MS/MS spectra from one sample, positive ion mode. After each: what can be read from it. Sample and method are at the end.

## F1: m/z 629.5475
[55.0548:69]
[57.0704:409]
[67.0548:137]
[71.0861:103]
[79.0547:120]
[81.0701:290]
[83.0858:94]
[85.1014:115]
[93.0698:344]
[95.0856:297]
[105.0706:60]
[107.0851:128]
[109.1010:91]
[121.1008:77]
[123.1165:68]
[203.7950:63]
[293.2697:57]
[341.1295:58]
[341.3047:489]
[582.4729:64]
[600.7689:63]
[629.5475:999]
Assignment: Tentative composition C41H73O4+. Estimated probability 0.74. Elutes at 770 s.
Assigned peaks: 629.5475 = C41H73O4+ (precursor); 341.3047 = C21H41O3+; 123.1165 = C9H15+; 121.1008 = C9H13+; 109.1010 = C8H13+; 107.0851 = C8H11+; 105.0706 = C8H9+; 95.0856 = C7H11+; 93.0698 = C7H9+; 85.1014 = C6H13+; 83.0858 = C6H11+; 81.0701 = C6H9+; 79.0547 = C6H7+; 71.0861 = C5H11+; 67.0548 = C5H7+; 57.0704 = C4H9+; 55.0548 = C4H7+

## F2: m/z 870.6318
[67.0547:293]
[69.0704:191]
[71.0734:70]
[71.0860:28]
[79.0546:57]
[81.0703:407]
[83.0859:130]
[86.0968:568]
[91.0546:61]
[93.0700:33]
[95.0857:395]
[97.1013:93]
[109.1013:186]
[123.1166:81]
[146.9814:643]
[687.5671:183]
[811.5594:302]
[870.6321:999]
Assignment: Likely the lipid PC O-42:6 (C50H90NO7P, [M+Na]+). Another ion of the same compound would help confirm this. Estimated probability 0.79. Elutes at 806 s.
Assigned peaks: 870.6321 = C50H90NNaO7P+ (precursor); 811.5594 = C47H81NaO7P+; 146.9814 = C2H5NaO4P+; 123.1166 = C9H15+; 109.1013 = C8H13+; 97.1013 = C7H13+; 95.0857 = C7H11+; 93.0700 = C7H9+; 91.0546 = C7H7+; 86.0968 = C5H12N+; 83.0859 = C6H11+; 81.0703 = C6H9+; 79.0546 = C6H7+; 71.0860 = C5H11+; 69.0704 = C5H9+; 67.0547 = C5H7+

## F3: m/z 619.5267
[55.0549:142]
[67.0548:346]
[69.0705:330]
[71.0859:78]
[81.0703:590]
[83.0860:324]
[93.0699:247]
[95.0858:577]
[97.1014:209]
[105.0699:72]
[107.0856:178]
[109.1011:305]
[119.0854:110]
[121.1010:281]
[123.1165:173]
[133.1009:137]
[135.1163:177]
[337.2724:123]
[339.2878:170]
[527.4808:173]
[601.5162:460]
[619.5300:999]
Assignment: Ion C39H71O5+, likely [M+H]+ of C39H70O5; structure open. Estimated probability 0.81. Elutes at 811 s.
Assigned peaks: 619.5300 = C39H71O5+ (precursor); 527.4808 = C36H63O2+; 135.1163 = C10H15+; 133.1009 = C10H13+; 123.1165 = C9H15+; 121.1010 = C9H13+; 119.0854 = C9H11+; 109.1011 = C8H13+; 107.0856 = C8H11+; 105.0699 = C8H9+; 97.1014 = C7H13+; 95.0858 = C7H11+; 93.0699 = C7H9+; 83.0860 = C6H11+; 81.0703 = C6H9+; 71.0859 = C5H11+; 69.0705 = C5H9+; 67.0548 = C5H7+; 55.0549 = C4H7+

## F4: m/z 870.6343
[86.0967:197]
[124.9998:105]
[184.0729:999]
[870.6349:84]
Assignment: Likely the lipid PC 44:7 (C52H90NO8P, [M+H-H2O]+). Estimated probability 0.75. Elutes at 763 s.
Assigned peaks: 870.6349 = C52H89NO7P+ (precursor); 184.0729 = C5H15NO4P+; 124.9998 = C2H6O4P+; 86.0967 = C5H12N+

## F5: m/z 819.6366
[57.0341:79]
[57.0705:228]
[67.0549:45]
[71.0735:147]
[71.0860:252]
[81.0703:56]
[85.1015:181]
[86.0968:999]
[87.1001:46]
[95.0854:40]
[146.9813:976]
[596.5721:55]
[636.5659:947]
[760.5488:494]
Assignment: Small ions: 86.0968 C5H12N+, 85.1015 C6H13+, 81.0703 C6H9+, 71.0860 C5H11+, 57.0705 C4H9+, 57.0341 C3H5O+. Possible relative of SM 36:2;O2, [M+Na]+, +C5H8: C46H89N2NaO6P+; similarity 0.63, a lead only. Elutes at 802 s.

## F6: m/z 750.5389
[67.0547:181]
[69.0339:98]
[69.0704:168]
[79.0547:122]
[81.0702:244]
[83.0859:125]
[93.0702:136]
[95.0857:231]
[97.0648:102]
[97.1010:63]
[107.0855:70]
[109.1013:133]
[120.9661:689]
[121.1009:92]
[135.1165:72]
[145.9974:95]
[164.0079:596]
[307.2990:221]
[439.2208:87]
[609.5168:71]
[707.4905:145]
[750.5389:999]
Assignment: Composition C41H78NNaO7P+; not identified further. Class: Glycerophospholipids. Estimated probability 0.92. Elutes at 815 s.
Assigned peaks: 750.5389 = C41H78NNaO7P+ (precursor); 439.2208 = C21H37NaO6P+; 307.2990 = C21H39O+; 164.0079 = C2H8NNaO4P+; 145.9974 = C2H6NNaO3P+; 135.1165 = C10H15+; 121.1009 = C9H13+; 109.1013 = C8H13+; 107.0855 = C8H11+; 97.1010 = C7H13+; 97.0648 = C6H9O+; 95.0857 = C7H11+; 93.0702 = C7H9+; 83.0859 = C6H11+; 81.0702 = C6H9+; 79.0547 = C6H7+; 69.0704 = C5H9+; 69.0339 = C4H5O+; 67.0547 = C5H7+

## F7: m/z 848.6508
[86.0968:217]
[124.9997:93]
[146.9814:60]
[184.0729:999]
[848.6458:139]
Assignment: Ion C50H91NO7P+, likely [M+H]+ of C50H90NO7P; structure open. Estimated probability 0.88. Elutes at 814 s.
Assigned peaks: 848.6458 = C50H91NO7P+ (precursor); 184.0729 = C5H15NO4P+; 124.9997 = C2H6O4P+; 86.0968 = C5H12N+

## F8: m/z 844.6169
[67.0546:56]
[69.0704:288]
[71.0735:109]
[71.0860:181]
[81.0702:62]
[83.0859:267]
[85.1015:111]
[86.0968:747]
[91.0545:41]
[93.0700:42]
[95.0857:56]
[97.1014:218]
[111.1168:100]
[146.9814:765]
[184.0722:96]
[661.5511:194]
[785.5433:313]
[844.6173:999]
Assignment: Small ions: 111.1168 C8H15+, 97.1014 C7H13+, 95.0857 C7H11+, 93.0700 C7H9+, 91.0545 C7H7+, 86.0968 C5H12N+, 85.1015 C6H13+, 83.0859 C6H11+, 81.0702 C6H9+, 71.0860 C5H11+, 69.0704 C5H9+, 67.0546 C5H7+. Elutes at 802 s.

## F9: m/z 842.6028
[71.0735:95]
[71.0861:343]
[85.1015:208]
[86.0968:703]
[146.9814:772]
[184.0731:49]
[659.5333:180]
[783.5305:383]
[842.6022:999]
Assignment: Ion C48H86NNaO7P+, likely [M+Na]+ of C48H86NO7P; structure open. Class: Glycerophospholipids. Estimated probability 0.87. Elutes at 786 s.
Assigned peaks: 842.6022 = C48H86NNaO7P+ (precursor); 783.5305 = C45H77NaO7P+; 146.9814 = C2H5NaO4P+; 86.0968 = C5H12N+; 85.1015 = C6H13+; 71.0861 = C5H11+

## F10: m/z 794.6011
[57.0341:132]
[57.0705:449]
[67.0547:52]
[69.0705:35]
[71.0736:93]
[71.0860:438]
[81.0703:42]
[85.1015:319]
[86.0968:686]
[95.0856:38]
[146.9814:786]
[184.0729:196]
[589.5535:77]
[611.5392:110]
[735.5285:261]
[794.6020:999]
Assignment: Mass differences fit C3H9N to 735.5285. Small ions: 86.0968 C5H12N+, 85.1015 C6H13+, 81.0703 C6H9+, 71.0860 C5H11+, 67.0547 C5H7+, 57.0705 C4H9+, 57.0341 C3H5O+. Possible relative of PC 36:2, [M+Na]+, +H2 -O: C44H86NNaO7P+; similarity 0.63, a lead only. Elutes at 811 s.

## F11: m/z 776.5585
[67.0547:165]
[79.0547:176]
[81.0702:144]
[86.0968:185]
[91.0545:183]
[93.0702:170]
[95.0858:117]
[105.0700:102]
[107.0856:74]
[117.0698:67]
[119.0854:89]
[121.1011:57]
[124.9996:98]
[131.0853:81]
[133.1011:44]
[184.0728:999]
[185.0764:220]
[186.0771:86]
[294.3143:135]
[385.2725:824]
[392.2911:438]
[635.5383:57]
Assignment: Tentative composition C45H79NO7P+. Class: Glycerophospholipids. Estimated probability 0.85. Elutes at 789 s.
Assigned peaks: 392.2911 = C20H43NO4P+; 184.0728 = C5H15NO4P+; 133.1011 = C10H13+; 131.0853 = C10H11+; 124.9996 = C2H6O4P+; 121.1011 = C9H13+; 119.0854 = C9H11+; 117.0698 = C9H9+; 107.0856 = C8H11+; 105.0700 = C8H9+; 95.0858 = C7H11+; 93.0702 = C7H9+; 91.0545 = C7H7+; 86.0968 = C5H12N+; 81.0702 = C6H9+; 79.0547 = C6H7+; 67.0547 = C5H7+

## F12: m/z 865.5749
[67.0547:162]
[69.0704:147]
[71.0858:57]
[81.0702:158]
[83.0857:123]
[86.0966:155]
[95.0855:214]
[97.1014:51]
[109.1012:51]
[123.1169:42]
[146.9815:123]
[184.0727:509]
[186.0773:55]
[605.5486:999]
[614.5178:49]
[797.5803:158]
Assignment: Small ions: 109.1012 C8H13+, 97.1014 C7H13+, 95.0855 C7H11+, 86.0966 C5H12N+, 83.0857 C6H11+, 81.0702 C6H9+, 71.0858 C5H11+, 69.0704 C5H9+, 67.0547 C5H7+. Elutes at 790 s.

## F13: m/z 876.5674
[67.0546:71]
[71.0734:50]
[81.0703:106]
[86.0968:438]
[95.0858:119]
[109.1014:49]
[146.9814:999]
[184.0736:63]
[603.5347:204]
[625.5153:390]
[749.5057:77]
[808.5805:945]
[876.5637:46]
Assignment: Small ions: 95.0858 C7H11+, 86.0968 C5H12N+, 81.0703 C6H9+, 67.0546 C5H7+. Elutes at 789 s.

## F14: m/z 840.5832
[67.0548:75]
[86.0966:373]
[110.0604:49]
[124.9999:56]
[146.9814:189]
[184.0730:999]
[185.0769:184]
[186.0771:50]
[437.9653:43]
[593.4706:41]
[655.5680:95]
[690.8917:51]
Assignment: Tentative composition C48H84NNaO7P+. A better scan would help confirm this. Estimated probability 0.62. Elutes at 768 s.
Assigned peaks: 655.5680 = C43H75O4+; 593.4706 = C36H66O4P+; 146.9814 = C2H5NaO4P+; 110.0604 = C6H8NO+; 86.0966 = C5H12N+; 67.0548 = C5H7+

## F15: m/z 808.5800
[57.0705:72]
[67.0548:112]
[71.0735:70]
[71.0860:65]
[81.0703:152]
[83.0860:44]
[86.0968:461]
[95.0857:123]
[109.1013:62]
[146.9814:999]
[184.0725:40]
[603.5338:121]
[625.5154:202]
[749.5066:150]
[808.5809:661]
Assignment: Tentative composition C44H84NNaO8P+. Class: Glycerophospholipids. Estimated probability 0.81. Elutes at 786 s.
Assigned peaks: 808.5809 = C44H84NNaO8P+ (precursor); 749.5066 = C41H75NaO8P+; 146.9814 = C2H5NaO4P+; 109.1013 = C8H13+; 95.0857 = C7H11+; 86.0968 = C5H12N+; 83.0860 = C6H11+; 81.0703 = C6H9+; 71.0860 = C5H11+; 67.0548 = C5H7+; 57.0705 = C4H9+

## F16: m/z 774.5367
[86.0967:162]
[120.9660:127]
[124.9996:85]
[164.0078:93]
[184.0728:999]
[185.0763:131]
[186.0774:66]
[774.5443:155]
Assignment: Tentative composition C43H78NNaO7P+. Another ion of the same compound would help confirm this. Estimated probability 0.78. Elutes at 809 s.
Assigned peaks: 774.5443 = C43H78NNaO7P+ (precursor); 164.0078 = C2H8NNaO4P+; 86.0967 = C5H12N+

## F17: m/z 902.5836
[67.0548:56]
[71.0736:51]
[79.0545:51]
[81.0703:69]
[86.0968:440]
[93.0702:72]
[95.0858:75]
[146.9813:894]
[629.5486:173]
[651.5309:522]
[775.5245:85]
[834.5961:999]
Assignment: Tentative composition C49H86NNaO10P+. Another ion of the same compound would help confirm this. Estimated probability 0.66. Elutes at 795 s.
Assigned peaks: 146.9813 = C2H5NaO4P+; 95.0858 = C7H11+; 93.0702 = C7H9+; 86.0968 = C5H12N+; 81.0703 = C6H9+; 79.0545 = C6H7+; 67.0548 = C5H7+

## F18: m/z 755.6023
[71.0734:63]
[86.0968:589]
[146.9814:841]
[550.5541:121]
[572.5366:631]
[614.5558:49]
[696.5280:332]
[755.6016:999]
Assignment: Ion C41H85N2NaO6P+, likely [M+Na]+ of C41H85N2O6P; structure open. Class: Sphingolipids. Estimated probability 0.90. Elutes at 801 s.
Assigned peaks: 755.6016 = C41H85N2NaO6P+ (precursor); 696.5280 = C38H76NNaO6P+; 572.5366 = C36H71NNaO2+; 550.5541 = C36H72NO2+; 146.9814 = C2H5NaO4P+; 86.0968 = C5H12N+

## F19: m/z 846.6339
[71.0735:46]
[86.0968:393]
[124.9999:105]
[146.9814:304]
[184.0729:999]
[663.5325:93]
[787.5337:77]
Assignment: Tentative composition C48H90NNaO7P+. Another ion of the same compound would help confirm this. Estimated probability 0.70. Elutes at 801 s.
Assigned peaks: 146.9814 = C2H5NaO4P+; 86.0968 = C5H12N+

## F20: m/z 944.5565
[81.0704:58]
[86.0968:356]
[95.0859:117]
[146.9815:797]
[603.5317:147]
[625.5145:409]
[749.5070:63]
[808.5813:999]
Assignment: Small ions: 95.0859 C7H11+, 86.0968 C5H12N+, 81.0704 C6H9+. Possible markers: 86.0968 (leucine or isoleucine immonium). Elutes at 767 s.

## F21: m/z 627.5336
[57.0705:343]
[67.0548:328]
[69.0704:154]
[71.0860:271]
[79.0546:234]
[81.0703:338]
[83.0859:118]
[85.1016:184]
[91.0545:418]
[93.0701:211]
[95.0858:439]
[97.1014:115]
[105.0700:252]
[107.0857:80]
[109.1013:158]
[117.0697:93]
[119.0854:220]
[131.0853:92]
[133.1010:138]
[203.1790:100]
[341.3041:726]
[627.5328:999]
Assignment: Tentative composition C41H71O4+. Estimated probability 0.51. Elutes at 782 s.
Assigned peaks: 627.5328 = C41H71O4+ (precursor); 341.3041 = C21H41O3+; 203.1790 = C15H23+; 133.1010 = C10H13+; 131.0853 = C10H11+; 119.0854 = C9H11+; 117.0697 = C9H9+; 109.1013 = C8H13+; 107.0857 = C8H11+; 105.0700 = C8H9+; 97.1014 = C7H13+; 95.0858 = C7H11+; 93.0701 = C7H9+; 91.0545 = C7H7+; 85.1016 = C6H13+; 83.0859 = C6H11+; 81.0703 = C6H9+; 79.0546 = C6H7+; 71.0860 = C5H11+; 69.0704 = C5H9+; 67.0548 = C5H7+; 57.0705 = C4H9+

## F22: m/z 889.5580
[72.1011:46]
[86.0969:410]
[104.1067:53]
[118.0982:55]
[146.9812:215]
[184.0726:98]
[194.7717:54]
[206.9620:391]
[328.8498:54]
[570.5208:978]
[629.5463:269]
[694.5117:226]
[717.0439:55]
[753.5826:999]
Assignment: Small ions: 118.0982 C4H12N3O+, 104.1067 C5H14NO+, 86.0969 C5H12N+. Elutes at 765 s.

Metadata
Sample origin: Homo sapiens
MS platform: Q-Exactive HF
This injection: treatment: after mindfulness training; time: after training
Project: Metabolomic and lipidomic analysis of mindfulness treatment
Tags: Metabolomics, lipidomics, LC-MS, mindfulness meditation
